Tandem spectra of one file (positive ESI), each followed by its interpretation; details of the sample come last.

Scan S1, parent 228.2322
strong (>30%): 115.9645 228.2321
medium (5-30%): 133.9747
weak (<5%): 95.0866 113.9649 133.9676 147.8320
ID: Tentative composition C14H30NO+. This scan alone may not settle the call. Retention 0.1 min.

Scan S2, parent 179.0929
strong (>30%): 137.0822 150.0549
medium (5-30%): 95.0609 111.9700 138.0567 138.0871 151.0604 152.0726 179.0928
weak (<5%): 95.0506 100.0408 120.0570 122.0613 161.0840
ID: Losses from the precursor: C2H2O to 137.0822. Tentative composition C8H11N4O+. Confidence 0.71. Retention 0.1 min.

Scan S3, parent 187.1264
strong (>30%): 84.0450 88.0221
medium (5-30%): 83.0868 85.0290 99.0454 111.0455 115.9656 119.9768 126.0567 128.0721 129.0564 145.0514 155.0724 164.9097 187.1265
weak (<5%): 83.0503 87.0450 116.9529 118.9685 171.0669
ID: Tentative composition C9H19N2S+. The call may need more than this one scan. Some main peaks are unassigned, so the spectrum may be mixed. Retention 0.1 min.

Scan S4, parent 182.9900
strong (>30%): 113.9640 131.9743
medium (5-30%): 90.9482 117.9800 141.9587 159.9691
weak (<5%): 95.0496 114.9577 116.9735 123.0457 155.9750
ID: Reads as inorganic or metal-containing ion. Confidence 0.80. Retention 0.1 min.

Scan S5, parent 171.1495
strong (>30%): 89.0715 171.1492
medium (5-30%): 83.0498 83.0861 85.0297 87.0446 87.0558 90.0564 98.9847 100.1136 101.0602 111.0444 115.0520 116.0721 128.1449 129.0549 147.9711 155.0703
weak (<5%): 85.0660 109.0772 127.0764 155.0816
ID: Losses from the precursor: HNCO to 128.1449. Tentative composition C9H19N2O+. Retention 0.1 min.

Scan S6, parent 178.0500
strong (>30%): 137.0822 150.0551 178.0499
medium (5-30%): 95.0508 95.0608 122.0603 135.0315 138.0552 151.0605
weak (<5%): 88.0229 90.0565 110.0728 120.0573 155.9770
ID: Losses from the precursor: CO to 150.0551. Tentative composition C9H8NO3+. Some main peaks are unassigned, so the spectrum may be mixed. Retention 0.2 min.

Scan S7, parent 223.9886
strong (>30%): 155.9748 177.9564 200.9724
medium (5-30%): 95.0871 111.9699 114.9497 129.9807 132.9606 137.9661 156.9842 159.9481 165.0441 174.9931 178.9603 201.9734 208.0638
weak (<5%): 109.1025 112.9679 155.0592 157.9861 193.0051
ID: Reads as inorganic or metal-containing ion. Confidence 0.80. Retention 0.2 min.

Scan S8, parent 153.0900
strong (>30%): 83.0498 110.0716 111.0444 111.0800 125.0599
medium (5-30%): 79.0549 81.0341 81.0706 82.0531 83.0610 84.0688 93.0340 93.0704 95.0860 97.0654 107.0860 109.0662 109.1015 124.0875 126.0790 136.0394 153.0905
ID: Losses from the precursor: C2H4 to 125.0599, C2H2O to 111.0800, C3H6 to 111.0444. By mass alone: 125.0599 C7H9O2+, 111.0444 C6H7O2+, 83.0610 C4H7N2+, 83.0498 C5H7O+, 79.0549 C6H7+. Retention 0.2 min.

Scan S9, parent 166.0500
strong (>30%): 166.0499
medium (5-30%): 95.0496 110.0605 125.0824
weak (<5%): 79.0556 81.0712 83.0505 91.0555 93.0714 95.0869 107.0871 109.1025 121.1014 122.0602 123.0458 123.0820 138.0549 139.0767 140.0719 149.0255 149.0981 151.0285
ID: Losses from the precursor: CO to 138.0549, CO2 to 122.0602. Likely formula C8H7NO3 ([M+H]+, ion C8H8NO3+). Retention 0.2 min.

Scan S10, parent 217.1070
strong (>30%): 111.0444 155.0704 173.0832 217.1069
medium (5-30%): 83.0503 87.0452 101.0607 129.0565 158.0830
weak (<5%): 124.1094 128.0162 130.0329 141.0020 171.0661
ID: Tentative composition C9H14N4NaO+. This scan alone may not settle the call. Retention 0.3 min.

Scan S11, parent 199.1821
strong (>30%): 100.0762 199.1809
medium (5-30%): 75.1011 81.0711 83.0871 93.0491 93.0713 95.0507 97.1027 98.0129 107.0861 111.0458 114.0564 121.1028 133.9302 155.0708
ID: Tentative composition C11H23N2O+. Confidence 0.64. Retention 0.3 min.

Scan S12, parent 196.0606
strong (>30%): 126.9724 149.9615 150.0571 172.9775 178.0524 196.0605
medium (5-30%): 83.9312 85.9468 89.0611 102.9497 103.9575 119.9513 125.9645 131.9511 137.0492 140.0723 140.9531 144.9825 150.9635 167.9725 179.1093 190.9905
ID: Composition C9H10NO4+; not identified further. Some main peaks are unassigned, so the spectrum may be mixed. Retention 0.5 min.

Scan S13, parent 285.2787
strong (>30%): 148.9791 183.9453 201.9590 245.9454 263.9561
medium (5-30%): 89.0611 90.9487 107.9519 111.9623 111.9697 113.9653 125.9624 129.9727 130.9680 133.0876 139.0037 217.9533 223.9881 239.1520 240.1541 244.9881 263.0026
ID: Composition C18H37O2+; not identified further. This scan alone may not settle the call. Some main peaks are unassigned, so the spectrum may be mixed. Retention 0.5 min.

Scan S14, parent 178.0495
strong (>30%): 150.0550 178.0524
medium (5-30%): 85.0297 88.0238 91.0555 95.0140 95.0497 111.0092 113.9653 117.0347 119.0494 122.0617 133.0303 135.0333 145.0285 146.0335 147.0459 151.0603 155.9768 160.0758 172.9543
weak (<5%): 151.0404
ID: Losses from the precursor: CO to 150.0550. Likely formula C9H7NO3 ([M+H]+, ion C9H8NO3+). This scan alone may not settle the call. Confidence 0.77. Retention 0.5 min.
Candidates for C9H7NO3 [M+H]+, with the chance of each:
- 5-Methoxyisatin, COc1ccc2c(c1)C(=O)C(=O)N2, p=19%
- not listed, p=81%

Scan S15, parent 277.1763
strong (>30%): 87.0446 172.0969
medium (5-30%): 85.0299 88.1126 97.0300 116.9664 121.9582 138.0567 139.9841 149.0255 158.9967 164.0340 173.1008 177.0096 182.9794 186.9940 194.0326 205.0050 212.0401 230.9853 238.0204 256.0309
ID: Tentative composition C12H25N2O5+. This scan alone may not settle the call. Confidence 0.88. Retention 0.5 min.

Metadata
Organism: Zea mays
Mass spectrometer: Q-Exactive
This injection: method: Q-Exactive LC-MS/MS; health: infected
Data set: 3D-Maize I
Keywords: Maize, Metabolomics, LC-MS/MS
